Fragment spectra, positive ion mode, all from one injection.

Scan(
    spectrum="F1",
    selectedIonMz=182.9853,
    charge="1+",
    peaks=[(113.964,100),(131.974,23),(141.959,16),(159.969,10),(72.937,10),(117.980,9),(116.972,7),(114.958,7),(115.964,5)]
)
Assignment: Likely inorganic or metal-containing ion. Confidence 0.80. Elutes at 5.8 min.

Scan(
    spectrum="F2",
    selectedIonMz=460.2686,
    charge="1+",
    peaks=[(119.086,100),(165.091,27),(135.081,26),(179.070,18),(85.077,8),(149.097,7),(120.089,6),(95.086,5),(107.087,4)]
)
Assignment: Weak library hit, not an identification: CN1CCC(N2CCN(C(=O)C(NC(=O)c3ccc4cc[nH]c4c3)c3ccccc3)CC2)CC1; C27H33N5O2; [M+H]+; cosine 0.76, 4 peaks. Low-mass fragments fit 135.081 C9H11O+, 119.086 C9H11+, 85.077 C4H9N2+. Elutes at 5.6 min.

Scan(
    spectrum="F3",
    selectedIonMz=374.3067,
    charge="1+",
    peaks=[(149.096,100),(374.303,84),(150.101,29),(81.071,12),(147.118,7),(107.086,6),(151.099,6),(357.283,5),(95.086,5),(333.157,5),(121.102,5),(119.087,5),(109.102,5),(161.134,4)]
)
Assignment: Formula candidates: C24H40NO2+, score 0.61. If right, neutral C24H39NO2, [M+H]+. Assuming C24H40NO2+: fragments: 149.096 C10H13O+, 109.102 C8H13+, 107.086 C8H11+, 95.086 C7H11+, 81.071 C6H9+. Elutes at 5.6 min.

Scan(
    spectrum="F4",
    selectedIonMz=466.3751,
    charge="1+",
    peaks=[(89.060,100),(73.029,68,"C3H5O2+"),(133.086,49),(57.070,44,"C4H9+"),(71.086,39,"C5H11+"),(239.149,24,"C10H23O6+"),(85.101,21,"C6H13+"),(177.114,6),(112.088,6),(240.154,4)]
)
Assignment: Likely formula C24H48O7 ([M+NH4]+, ion C24H52NO7+). Likely class: Carboxylic acids and derivatives. Confidence 0.89. Elutes at 5.7 min.
Possible structures for C24H48O7 [M+NH4]+ (probability): CCCCCCCCCCCCCC(=O)OCCOCCOCCOCCOCCO (0.07) | CCCCCCCCCCCCCOCCOCCOCCOCCOCCOC=O (in silico) (0.07) | CCCCCCCCCCCCOCCOCCOCCOCCOCCOC(C)=O (0.04) | something else (0.82)

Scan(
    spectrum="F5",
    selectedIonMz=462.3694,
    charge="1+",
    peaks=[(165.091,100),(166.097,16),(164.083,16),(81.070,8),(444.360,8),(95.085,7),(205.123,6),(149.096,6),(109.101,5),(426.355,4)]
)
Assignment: Formula candidates: C27H48N3O3+, score 0.76; C25H53NO4P+, score 0.24. If right, neutral C27H47N3O3, [M+H]+. Assuming C27H48N3O3+: main product ions: 444.360 C27H46N3O2+, 205.123 C13H17O2+, 165.091 C10H13O2+, 149.096 C10H13O+, 109.101 C8H13+, 95.085 C7H11+, 81.070 C6H9+. Elutes at 5.7 min.

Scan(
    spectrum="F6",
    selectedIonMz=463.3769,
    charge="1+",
    peaks=[(165.091,100,"C10H13O2+"),(69.071,19,"C5H9+"),(166.097,16),(149.098,13),(205.125,6),(427.363,6),(111.093,6),(83.086,5,"C6H11+"),(81.071,5,"C6H9+"),(177.093,5),(164.085,5),(57.071,5,"C4H9+"),(95.086,4,"C7H11+"),(109.102,4,"C8H13+"),(370.286,4)]
)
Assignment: Tentatively Cc1c(C)c2c(c(C)c1O)CCC(C)(CCCC(C)CCCC(C)(O)CCCC(C)(C)O)O2 or a related isomer (C29H50O4, [M+H]+). Confidence 0.51. Elutes at 5.8 min.
Possible structures for C29H50O4 [M+H]+ (probability): Cc1c(C)c2c(c(C)c1O)CCC(C)(CCCC(C)CCCC(C)(O)CCCC(C)(C)O)O2 (0.14) | Cc1c(C)c2c(c(C)c1O)CCC(C)(CCCC(C)CC(O)CC(C)CCCC(C)(C)O)O2 (0.05) | something else (0.81)

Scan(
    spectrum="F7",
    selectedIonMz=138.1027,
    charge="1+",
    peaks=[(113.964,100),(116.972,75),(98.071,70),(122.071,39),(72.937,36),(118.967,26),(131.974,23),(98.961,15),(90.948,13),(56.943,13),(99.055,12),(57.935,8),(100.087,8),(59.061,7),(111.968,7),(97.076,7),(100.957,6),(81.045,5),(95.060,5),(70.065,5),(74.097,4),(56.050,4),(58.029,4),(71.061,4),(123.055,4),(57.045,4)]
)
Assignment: Composition C7H12N3+; not identified further. Much of the strong signal is not assigned to this ion. Elutes at 5.7 min.

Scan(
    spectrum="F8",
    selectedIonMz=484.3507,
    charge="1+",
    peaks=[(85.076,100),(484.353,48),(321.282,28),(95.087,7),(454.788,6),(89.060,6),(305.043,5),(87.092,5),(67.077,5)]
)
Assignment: Low-mass fragments fit 89.060 C4H9O2+, 87.092 C4H11N2+, 85.076 C4H9N2+. Elutes at 5.7 min.

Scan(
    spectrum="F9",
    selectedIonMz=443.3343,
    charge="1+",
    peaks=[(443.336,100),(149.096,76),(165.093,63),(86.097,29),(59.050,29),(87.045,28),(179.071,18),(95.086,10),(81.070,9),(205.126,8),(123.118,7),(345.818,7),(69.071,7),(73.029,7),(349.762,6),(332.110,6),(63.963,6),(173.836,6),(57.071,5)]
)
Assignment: Low-mass fragments fit 149.096 C10H13O+, 95.086 C7H11+, 87.045 C4H7O2+, 86.097 C5H12N+, 81.070 C6H9+, 73.029 C3H5O2+, 69.071 C5H9+, 59.050 C3H7O+, 57.071 C4H9+. Possible markers: 86.097 (leucine or isoleucine immonium). Elutes at 5.6 min.

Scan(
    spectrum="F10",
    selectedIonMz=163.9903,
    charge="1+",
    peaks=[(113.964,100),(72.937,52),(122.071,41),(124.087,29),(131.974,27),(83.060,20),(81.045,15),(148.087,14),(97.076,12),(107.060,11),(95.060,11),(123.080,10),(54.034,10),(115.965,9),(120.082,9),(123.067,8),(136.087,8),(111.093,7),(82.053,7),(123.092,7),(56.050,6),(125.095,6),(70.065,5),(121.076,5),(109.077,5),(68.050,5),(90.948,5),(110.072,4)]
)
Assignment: Likely iron adduct ion: FeC5H6N3+. A better scan would help confirm this. Confidence 0.81. Elutes at 5.7 min.

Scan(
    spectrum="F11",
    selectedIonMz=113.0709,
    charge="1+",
    peaks=[(83.060,100,"C4H7N2+ loss of CH2O"),(89.002,43),(70.065,38,"C4H8N+ loss of HNCO"),(72.937,34),(90.001,24),(54.034,24,"C3H4N+ loss of C2H5NO"),(96.081,20),(71.061,20,"C3H7N2+ loss of C2H2O"),(95.060,17,"C5H7N2+ loss of H2O"),(60.045,16,"C2H6NO+ loss of C3H3N"),(72.081,15),(98.007,12),(85.076,11,"C4H9N2+ loss of CO"),(97.076,10),(113.071,10,"C5H9N2O+ (precursor)"),(91.000,9),(58.066,8,"C3H8N+ loss of C2HNO"),(56.050,7,"C3H6N+ loss of C2H3NO"),(99.006,7),(68.050,6,"C4H6N+ loss of CH3NO"),(84.064,5),(72.045,5,"C3H6NO+ loss of C2H3N"),(70.029,5,"C3H4NO+ loss of C2H5N"),(73.076,5),(90.948,4)]
)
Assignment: Likely formula C5H8N2O ([M+H]+, ion C5H9N2O+). Confidence 0.76. Elutes at 5.7 min.

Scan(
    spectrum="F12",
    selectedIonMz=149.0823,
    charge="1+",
    peaks=[(67.029,100,"C3H3N2+ loss of C4H6N2"),(122.071,14,"C6H8N3+ loss of HCN"),(111.079,13),(149.082,13,"C7H9N4+ (precursor)"),(110.071,12,"C5H8N3+ loss of C2HN"),(109.076,7,"C6H9N2+ loss of CN2"),(108.068,5),(107.060,5,"C6H7N2+ loss of CH2N2"),(124.087,4),(108.056,4,"C5H6N3+ loss of C2H3N")]
)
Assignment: Likely formula C7H8N4 ([M+H]+, ion C7H9N4+). Confidence 0.79. Elutes at 5.8 min.
Possible structures for C7H8N4 [M+H]+ (probability): (2,6-dimethylpyrimidin-4-yl)cyanamide, Cc1cc(NC#N)nc(C)n1 (0.40) | (4,6-Dimethylpyrimidin-2-yl)cyanamide, Cc1cc(C)nc(NC#N)n1 (0.14) | 5,7-dimethyl-[1,2,4]triazolo[1,5-a]pyrimidine, Cc1cc(C)n2ncnc2n1 (0.10) | something else (0.36)

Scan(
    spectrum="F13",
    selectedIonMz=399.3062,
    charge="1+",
    peaks=[(399.308,100,"C21H44NaO5+ (precursor)"),(57.071,17,"C4H9+"),(111.045,17),(71.086,16,"C5H11+"),(129.056,16),(101.061,15,"C5H9O2+"),(95.086,15,"C7H11+"),(109.102,15),(81.071,14,"C6H9+"),(69.071,7,"C5H9+"),(85.102,6,"C6H13+"),(319.305,6),(147.066,6),(97.102,5,"C7H13+"),(55.055,5,"C4H7+"),(366.449,5),(133.062,4),(107.087,4,"C8H11+"),(119.087,4),(361.064,4),(301.984,4),(121.103,4),(184.075,4),(308.865,4),(61.902,3),(57.068,3)]
)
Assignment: Best ion formula, uncertain: C21H44NaO5+. Another ion of the same compound would help confirm this. Confidence 0.62. Elutes at 5.6 min.

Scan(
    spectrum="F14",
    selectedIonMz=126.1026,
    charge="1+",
    peaks=[(126.103,100,"C6H12N3+ (precursor)"),(111.092,93),(85.076,79,"C4H9N2+ loss of C2H3N"),(70.065,66,"C4H8N+ loss of C2H4N2"),(59.061,61,"C2H7N2+ loss of C4H5N"),(109.076,60,"C6H9N2+ loss of NH3"),(68.050,58,"C4H6N+ loss of C2H6N2"),(82.065,25,"C5H8N+ loss of CH4N2"),(58.066,22,"C3H8N+ loss of C3H4N2"),(83.060,22,"C4H7N2+ loss of C2H5N"),(84.081,16,"C5H10N+ loss of CH2N2"),(86.084,15),(56.050,9,"C3H6N+ loss of C3H6N2"),(81.045,8,"C4H5N2+ loss of C2H7N"),(84.056,8,"C3H6N3+ loss of C3H6"),(96.081,8),(97.076,7,"C5H9N2+ loss of CH3N"),(99.092,7,"C5H11N2+ loss of HCN"),(85.040,6),(86.060,6),(110.079,5),(98.071,4,"C4H8N3+ loss of C2H4"),(84.045,4)]
)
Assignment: Composition C6H12N3+; not identified further. Confidence 1.00. Elutes at 5.7 min.

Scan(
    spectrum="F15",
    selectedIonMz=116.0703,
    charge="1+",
    peaks=[(70.065,100,"C4H8N+ pyrrolinium (proline/pyrrolidine immonium)"),(72.081,50,"C4H10N+ loss of CO2"),(100.112,36),(73.076,17),(75.055,16),(116.071,14,"C5H10NO2+ (precursor)"),(98.097,10),(56.050,9,"C3H6N+ loss of C2H4O2"),(59.037,9),(60.045,8,"C2H6NO+ loss of C3H4O"),(55.055,8,"C4H7+ loss of CH3NO2"),(71.069,7),(58.066,6,"C3H8N+ loss of C2H2O2"),(59.061,6),(74.097,5),(100.039,5,"C4H6NO2+ loss of CH4"),(57.045,5),(100.076,4),(77.014,4)]
)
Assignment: Likely Proline, O=C(O)C1CCCN1 (C5H9NO2, [M+H]+). Confidence 0.71. Elutes at 5.8 min.
Possible structures for C5H9NO2 [M+H]+ (probability): Proline, O=C(O)C1CCCN1 (0.71) | 2-(prop-1-enylamino)acetic acid, CC=CNCC(=O)O (0.05) | something else (0.24)

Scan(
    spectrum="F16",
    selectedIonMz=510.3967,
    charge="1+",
    peaks=[(89.060,100,"C4H9O2+"),(73.029,73,"C3H5O2+"),(133.086,38,"C6H13O3+"),(71.086,34,"C5H11+"),(57.070,31,"C4H9+"),(87.044,26,"C4H7O2+"),(85.102,23,"C6H13+"),(59.050,12,"C3H7O+"),(177.115,10,"C11H15NO+•"),(110.072,4),(57.034,4,"C3H5O+")]
)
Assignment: Likely formula C26H52O8 ([M+NH4]+, ion C26H56NO8+). Confidence 0.88. Elutes at 5.7 min.
Possible structures for C26H52O8 [M+NH4]+ (probability): CCCCCCCCCCCCCC(=O)OCCOCCOCCOCCOCCOCCO (0.30) | something else (0.70)

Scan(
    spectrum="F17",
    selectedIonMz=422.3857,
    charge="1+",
    peaks=[(89.060,100),(133.086,48),(195.123,41,"C8H19O5+"),(57.071,25,"C4H9+"),(71.086,17,"C5H11+"),(85.102,17,"C6H13+"),(73.029,6,"C3H5O2+"),(90.063,6),(149.025,5),(87.045,5,"C4H7O2+"),(177.113,5),(391.228,4),(121.102,4),(107.071,4,"C4H11O3+"),(311.742,4)]
)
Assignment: Likely formula C23H48O5 ([M+NH4]+, ion C23H52NO5+). A better scan would help confirm this. Confidence 0.89. Elutes at 5.6 min.
Possible structures for C23H48O5 [M+NH4]+ (probability): 2-[2-[2-(2-pentadecoxyethoxy)ethoxy]ethoxy]ethanol, CCCCCCCCCCCCCCCOCCOCCOCCOCCO (0.43) | something else (0.57)

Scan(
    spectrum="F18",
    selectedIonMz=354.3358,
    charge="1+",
    peaks=[(97.102,100),(95.086,81,"C7H11+"),(69.070,78,"C5H9+"),(83.086,73,"C6H11+"),(57.070,50,"C4H9+"),(81.070,47,"C6H9+"),(109.101,37,"C8H13+"),(67.055,35,"C5H7+"),(55.055,32,"C4H7+"),(71.086,26,"C5H11+"),(118.088,25),(72.082,23,"C4H10N+"),(111.118,21),(135.118,19),(133.103,18),(121.102,12),(123.118,11),(175.150,11),(73.029,11,"C3H5O2+"),(93.070,10,"C7H9+"),(95.017,10),(147.118,10),(85.102,9,"C6H13+"),(70.066,9,"C4H8N+"),(119.087,8),(116.072,8),(319.303,8),(71.061,7)]
)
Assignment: Composition C22H44NO2+; not identified further. Confidence 1.00. Elutes at 5.8 min.

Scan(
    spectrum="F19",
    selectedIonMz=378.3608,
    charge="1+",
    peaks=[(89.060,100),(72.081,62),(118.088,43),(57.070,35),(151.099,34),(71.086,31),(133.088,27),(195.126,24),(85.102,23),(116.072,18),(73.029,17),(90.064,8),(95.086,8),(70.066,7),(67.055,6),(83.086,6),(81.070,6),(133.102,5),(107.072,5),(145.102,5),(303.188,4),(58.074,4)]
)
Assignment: Low-mass fragments fit 95.086 C7H11+, 89.060 C4H9O2+, 85.102 C6H13+, 83.086 C6H11+, 81.070 C6H9+, 73.029 C3H5O2+, 72.081 C4H10N+, 71.086 C5H11+, 70.066 C4H8N+, 67.055 C5H7+, 57.070 C4H9+. Possible markers: 89.060 (polyethylene glycol unit). Elutes at 5.6 min.

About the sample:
Source: Mus musculus
Instrument: Q-Exactive
Preparation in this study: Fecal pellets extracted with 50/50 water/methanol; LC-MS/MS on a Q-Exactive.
This injection: genotype: LDLR knockout; extract: 50/50 water/methanol; treatment: room air control; setting: On counter; latitude and longitude as deposited: 32.84 N, 117.26 W; dose: 8 weeks; cage: 4; time: collection 8; material: feces; medium: high-fat diet
Dataset: Mouse Fecal Metabolites
Accession: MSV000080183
